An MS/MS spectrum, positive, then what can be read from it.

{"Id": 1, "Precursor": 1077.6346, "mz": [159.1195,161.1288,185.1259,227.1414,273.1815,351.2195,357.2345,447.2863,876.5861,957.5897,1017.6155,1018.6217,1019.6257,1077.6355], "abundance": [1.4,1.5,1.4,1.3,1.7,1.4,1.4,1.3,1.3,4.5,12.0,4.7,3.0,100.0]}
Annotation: Losses from the precursor: C2H4O2 to 1017.6155. Elutes at 9.0 min.

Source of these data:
Organism or sample type: Cyanobacteria
MS platform: maXis
Study: Cyanobacteria Plate 32 33 34
Tags: cyanobacterial extracts
